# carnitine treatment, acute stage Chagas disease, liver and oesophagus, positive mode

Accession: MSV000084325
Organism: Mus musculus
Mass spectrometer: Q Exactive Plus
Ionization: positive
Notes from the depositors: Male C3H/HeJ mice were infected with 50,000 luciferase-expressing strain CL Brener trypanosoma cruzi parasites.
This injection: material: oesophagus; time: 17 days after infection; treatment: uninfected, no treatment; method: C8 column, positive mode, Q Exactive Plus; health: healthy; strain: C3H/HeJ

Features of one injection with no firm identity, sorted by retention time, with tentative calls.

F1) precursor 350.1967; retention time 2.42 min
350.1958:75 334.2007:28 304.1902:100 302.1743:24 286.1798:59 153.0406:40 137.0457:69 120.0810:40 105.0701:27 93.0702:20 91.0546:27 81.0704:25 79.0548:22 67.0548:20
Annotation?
Small ions: 120.0810 C8H10N+, 105.0701 C8H9+, 93.0702 C7H9+, 91.0546 C7H7+, 81.0704 C6H9+, 79.0548 C6H7+, 67.0548 C5H7+. Often a marker: 120.0810 (phenylalanine immonium), 91.0546 (benzyl or tropylium); isomers are possible. No formula scored well. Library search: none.

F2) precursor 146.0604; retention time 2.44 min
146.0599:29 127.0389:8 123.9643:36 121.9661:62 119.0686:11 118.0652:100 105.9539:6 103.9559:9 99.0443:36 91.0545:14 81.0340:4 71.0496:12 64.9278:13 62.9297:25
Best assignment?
The ion is C9H8NO+. Some main peaks are unassigned, so the spectrum may be mixed.

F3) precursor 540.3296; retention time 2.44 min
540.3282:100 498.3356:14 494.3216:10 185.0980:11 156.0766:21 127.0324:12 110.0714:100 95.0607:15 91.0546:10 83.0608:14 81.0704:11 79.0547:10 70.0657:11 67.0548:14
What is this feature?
Small ions: 156.0766 C6H10N3O2+, 110.0714 C5H8N3+, 95.0607 C5H7N2+, 91.0546 C7H7+, 83.0608 C4H7N2+, 81.0704 C6H9+, 79.0547 C6H7+, 70.0657 C4H8N+, 67.0548 C5H7+. Often a marker: 110.0714 (histidine immonium); isomers are possible. No formula scored well. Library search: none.

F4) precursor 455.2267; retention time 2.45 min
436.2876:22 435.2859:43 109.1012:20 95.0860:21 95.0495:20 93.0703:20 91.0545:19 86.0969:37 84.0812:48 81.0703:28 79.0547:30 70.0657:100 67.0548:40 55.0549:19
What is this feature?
Small ions: 109.1012 C8H13+, 95.0860 C7H11+, 95.0495 C6H7O+, 93.0703 C7H9+, 91.0545 C7H7+, 86.0969 C5H12N+, 84.0812 C5H10N+, 81.0703 C6H9+, 79.0547 C6H7+, 70.0657 C4H8N+, 67.0548 C5H7+, 55.0549 C4H7+. Often a marker: 91.0545 (benzyl or tropylium), 84.0812 (lysine or pipecolate immonium), 70.0657 (proline immonium); isomers are possible. No formula scored well. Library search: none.

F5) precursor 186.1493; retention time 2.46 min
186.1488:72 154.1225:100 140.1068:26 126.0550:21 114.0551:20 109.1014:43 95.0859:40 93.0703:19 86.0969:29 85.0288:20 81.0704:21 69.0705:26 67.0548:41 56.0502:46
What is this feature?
Ion formula probably C10H20NO2+. (p = 0.83).
Assigned peaks: m/z 56.0502 C3H6N+; m/z 67.0548 C5H7+; m/z 69.0705 C5H9+; m/z 81.0704 C6H9+; m/z 85.0288 C4H5O2+; m/z 86.0969 C5H12N+; m/z 93.0703 C7H9+ (C3H11NO2 lost); m/z 95.0859 C7H11+ (C3H9NO2 lost); m/z 109.1014 C8H13+ (C2H7NO2 lost); m/z 114.0551 C5H8NO2+ (C5H12 lost); m/z 140.1068 C8H14NO+ (C2H6O lost); m/z 154.1225 C9H16NO+ (CH4O lost); m/z 186.1488 C10H20NO2+ (precursor)

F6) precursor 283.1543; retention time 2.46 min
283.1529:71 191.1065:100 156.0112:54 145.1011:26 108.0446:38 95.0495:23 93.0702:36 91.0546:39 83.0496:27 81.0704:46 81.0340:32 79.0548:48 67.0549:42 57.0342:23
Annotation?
Small ions: 145.1011 C11H13+, 108.0446 C6H6NO+, 95.0495 C6H7O+, 93.0702 C7H9+, 91.0546 C7H7+, 83.0496 C5H7O+, 81.0704 C6H9+, 81.0340 C5H5O+, 79.0548 C6H7+, 67.0549 C5H7+, 57.0342 C3H5O+. Often a marker: 91.0546 (benzyl or tropylium); isomers are possible. No formula scored well. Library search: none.

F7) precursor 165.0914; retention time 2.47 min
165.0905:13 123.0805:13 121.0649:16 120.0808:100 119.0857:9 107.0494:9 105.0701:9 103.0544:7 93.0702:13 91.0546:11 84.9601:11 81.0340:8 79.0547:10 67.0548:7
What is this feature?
Neutral losses: C2H2O to 123.0805. Small ions: 121.0649 C8H9O+, 120.0808 C8H10N+, 119.0857 C9H11+, 107.0494 C7H7O+, 105.0701 C8H9+, 103.0544 C8H7+, 93.0702 C7H9+, 91.0546 C7H7+, 81.0340 C5H5O+, 79.0547 C6H7+, 67.0548 C5H7+. Often a marker: 120.0808 (phenylalanine immonium); isomers are possible. No formula scored well. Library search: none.

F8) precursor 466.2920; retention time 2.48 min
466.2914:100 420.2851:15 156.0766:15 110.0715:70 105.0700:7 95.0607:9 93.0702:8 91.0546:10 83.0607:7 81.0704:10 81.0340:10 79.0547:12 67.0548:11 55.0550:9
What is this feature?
Ion formula probably C24H40N3O6+. (p = 0.64).
Assigned peaks: m/z 55.0550 C4H7+; m/z 67.0548 C5H7+; m/z 79.0547 C6H7+; m/z 81.0340 C5H5O+; m/z 81.0704 C6H9+; m/z 83.0607 C4H7N2+; m/z 91.0546 C7H7+; m/z 93.0702 C7H9+; m/z 95.0607 C5H7N2+; m/z 105.0700 C8H9+; m/z 110.0715 C5H8N3+; m/z 156.0766 C6H10N3O2+; m/z 420.2851 C23H38N3O4+ (CH2O2 lost); m/z 466.2914 C24H40N3O6+ (precursor)
